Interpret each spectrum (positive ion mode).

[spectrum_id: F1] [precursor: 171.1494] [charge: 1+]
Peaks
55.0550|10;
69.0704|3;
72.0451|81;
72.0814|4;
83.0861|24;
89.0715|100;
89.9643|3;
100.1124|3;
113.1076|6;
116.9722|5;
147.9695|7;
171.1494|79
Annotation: C9H19N2O+; most likely C9H18N2O as [M+H]+. No structure assigned. It comes off at 864 s.
Possible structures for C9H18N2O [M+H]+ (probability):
  0.15 3-Cyclohexyl-1,1-dimethylurea, CN(C)C(=O)NC1CCCCC1
  0.85 something else
Peak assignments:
  171.1494 C9H19N2O+ precursor
  113.1076 C6H13N2+ loss of C3H6O
  89.0715 C3H9N2O+ loss of C6H10
  83.0861 C6H11+ loss of C3H8N2O
  72.0814 C4H10N+ loss of C5H9NO
  72.0451 C3H6NO+ loss of C6H13N
  55.0550 C4H7+

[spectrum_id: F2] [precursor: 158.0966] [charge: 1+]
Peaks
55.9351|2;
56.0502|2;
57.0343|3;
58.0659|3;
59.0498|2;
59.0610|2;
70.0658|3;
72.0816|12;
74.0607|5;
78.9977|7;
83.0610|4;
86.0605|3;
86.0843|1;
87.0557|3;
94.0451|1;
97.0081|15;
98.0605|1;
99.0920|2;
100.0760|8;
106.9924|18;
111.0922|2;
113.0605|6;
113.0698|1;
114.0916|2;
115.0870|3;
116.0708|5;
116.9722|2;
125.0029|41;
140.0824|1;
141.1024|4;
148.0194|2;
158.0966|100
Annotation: No annotation. It comes off at 865 s.

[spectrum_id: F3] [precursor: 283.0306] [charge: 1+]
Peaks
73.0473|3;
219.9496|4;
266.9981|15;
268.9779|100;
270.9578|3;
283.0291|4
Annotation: Reads as inorganic or metal-containing ion. It comes off at 867 s.

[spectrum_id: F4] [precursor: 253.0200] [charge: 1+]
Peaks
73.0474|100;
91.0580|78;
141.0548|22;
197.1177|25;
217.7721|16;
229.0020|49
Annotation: Probably not a sample metabolite as such: iron adduct ion, FeC7H17O4S+. A better scan would help confirm this. It comes off at 868 s.

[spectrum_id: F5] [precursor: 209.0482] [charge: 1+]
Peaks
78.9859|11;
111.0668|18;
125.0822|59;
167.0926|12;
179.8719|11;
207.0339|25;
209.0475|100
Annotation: Reads as siloxane background ion. A better scan would help confirm this. It comes off at 869 s.

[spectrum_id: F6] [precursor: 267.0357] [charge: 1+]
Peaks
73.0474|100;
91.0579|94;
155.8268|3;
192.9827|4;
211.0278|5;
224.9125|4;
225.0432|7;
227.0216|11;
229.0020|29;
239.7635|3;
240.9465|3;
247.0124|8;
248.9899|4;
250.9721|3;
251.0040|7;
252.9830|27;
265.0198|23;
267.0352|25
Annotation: Reads as metal adduct ion. A better scan would help confirm this. It comes off at 869 s.

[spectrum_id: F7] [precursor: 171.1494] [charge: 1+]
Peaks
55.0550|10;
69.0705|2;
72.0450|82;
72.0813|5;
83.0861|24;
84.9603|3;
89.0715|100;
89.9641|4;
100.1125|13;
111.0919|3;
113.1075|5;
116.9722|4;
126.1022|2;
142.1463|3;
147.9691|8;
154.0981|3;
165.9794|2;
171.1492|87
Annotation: C9H19N2O+; most likely C9H18N2O as [M+H]+. No structure assigned. It comes off at 869 s.
Possible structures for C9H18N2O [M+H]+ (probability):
  0.15 3-Cyclohexyl-1,1-dimethylurea, CN(C)C(=O)NC1CCCCC1
  0.85 something else
Peak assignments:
  171.1492 C9H19N2O+ precursor
  113.1075 C6H13N2+ loss of C3H6O
  100.1125 C6H14N+ loss of C3H5NO
  89.0715 C3H9N2O+ loss of C6H10
  83.0861 C6H11+ loss of C3H8N2O
  72.0813 C4H10N+ loss of C5H9NO
  72.0450 C3H6NO+ loss of C6H13N
  55.0550 C4H7+

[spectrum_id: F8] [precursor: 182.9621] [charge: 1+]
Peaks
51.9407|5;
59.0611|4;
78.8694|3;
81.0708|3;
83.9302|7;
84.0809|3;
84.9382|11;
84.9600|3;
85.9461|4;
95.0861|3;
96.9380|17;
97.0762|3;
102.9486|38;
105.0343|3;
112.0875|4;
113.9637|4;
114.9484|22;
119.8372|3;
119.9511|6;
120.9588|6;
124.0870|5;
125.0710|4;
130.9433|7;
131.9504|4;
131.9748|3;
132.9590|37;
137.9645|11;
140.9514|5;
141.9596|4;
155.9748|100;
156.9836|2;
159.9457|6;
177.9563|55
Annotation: Reads as inorganic or metal-containing ion. It comes off at 871 s.

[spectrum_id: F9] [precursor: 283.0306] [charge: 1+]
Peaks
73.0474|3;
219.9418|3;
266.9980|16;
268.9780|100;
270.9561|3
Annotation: Reads as inorganic or metal-containing ion. It comes off at 872 s.

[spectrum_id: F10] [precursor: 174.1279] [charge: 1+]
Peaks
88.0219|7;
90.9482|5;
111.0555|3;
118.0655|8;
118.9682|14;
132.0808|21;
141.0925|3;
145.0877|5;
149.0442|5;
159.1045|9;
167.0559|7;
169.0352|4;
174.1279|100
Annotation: [M+H]+ of C12H15N, probably 2,2,4-Trimethyl-1,2-dihydroquinoline, CC1=CC(C)(C)Nc2ccccc21. It comes off at 872 s.

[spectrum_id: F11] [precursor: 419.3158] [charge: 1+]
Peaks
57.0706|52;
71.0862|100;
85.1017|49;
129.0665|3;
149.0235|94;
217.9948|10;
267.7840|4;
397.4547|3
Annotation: C26H43O4+; most likely C26H42O4 as [M+H]+. No structure assigned. Likely class: Benzene and substituted derivatives. It comes off at 873 s.
Possible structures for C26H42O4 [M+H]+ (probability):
  0.30 Diisononyl phthalate, CC(C)CCCCCCOC(=O)c1ccccc1C(=O)OCCCCCCC(C)C
  0.05 Bis(3,5,5-trimethylhexyl) phthalate, CC(CCOC(=O)c1ccccc1C(=O)OCCC(C)CC(C)(C)C)CC(C)(C)C
  0.03 bis(2,4-dimethylheptyl) benzene-1,2-dicarboxylate, CCCC(C)CC(C)COC(=O)c1ccccc1C(=O)OCC(C)CC(C)CCC
  0.62 something else
Peak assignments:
  149.0235 C8H5O3+
  85.1017 C6H13+
  71.0862 C5H11+
  57.0706 C4H9+

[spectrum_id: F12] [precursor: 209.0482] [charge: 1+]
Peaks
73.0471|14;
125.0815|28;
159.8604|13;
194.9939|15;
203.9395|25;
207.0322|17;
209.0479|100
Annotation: Reads as metal adduct ion. It comes off at 874 s.

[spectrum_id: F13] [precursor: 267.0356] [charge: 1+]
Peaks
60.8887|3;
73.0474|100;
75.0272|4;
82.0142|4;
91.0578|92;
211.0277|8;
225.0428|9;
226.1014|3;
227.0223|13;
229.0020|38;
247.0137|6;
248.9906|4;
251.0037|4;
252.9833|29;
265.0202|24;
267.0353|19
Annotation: Reads as metal adduct ion. A better scan would help confirm this. It comes off at 874 s.

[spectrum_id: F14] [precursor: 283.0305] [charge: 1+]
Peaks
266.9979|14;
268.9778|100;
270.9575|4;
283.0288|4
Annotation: Reads as inorganic or metal-containing ion. It comes off at 877 s.

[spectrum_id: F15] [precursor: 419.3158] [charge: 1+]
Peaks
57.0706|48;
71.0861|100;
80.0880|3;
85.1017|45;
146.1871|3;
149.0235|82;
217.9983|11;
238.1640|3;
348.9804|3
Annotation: C26H43O4+; most likely C26H42O4 as [M+H]+. No structure assigned. Likely class: Benzene and substituted derivatives. It comes off at 878 s.
Possible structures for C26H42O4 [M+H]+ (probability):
  0.30 Diisononyl phthalate, CC(C)CCCCCCOC(=O)c1ccccc1C(=O)OCCCCCCC(C)C
  0.05 Bis(3,5,5-trimethylhexyl) phthalate, CC(CCOC(=O)c1ccccc1C(=O)OCCC(C)CC(C)(C)C)CC(C)(C)C
  0.03 bis(2,4-dimethylheptyl) benzene-1,2-dicarboxylate, CCCC(C)CC(C)COC(=O)c1ccccc1C(=O)OCC(C)CC(C)CCC
  0.62 something else
Peak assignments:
  149.0235 C8H5O3+
  85.1017 C6H13+
  71.0861 C5H11+
  57.0706 C4H9+

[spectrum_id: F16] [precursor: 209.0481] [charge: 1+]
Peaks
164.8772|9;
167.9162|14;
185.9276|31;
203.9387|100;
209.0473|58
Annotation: Reads as inorganic or metal-containing ion. A better scan would help confirm this. It comes off at 879 s.

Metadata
Acquired on: Q Exactive HF
Preparation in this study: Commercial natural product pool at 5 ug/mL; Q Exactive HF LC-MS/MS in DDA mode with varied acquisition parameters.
Sample: material: commercial natural products pool; dose: 5 ug/mL; method: DDA, apex trigger on
Title: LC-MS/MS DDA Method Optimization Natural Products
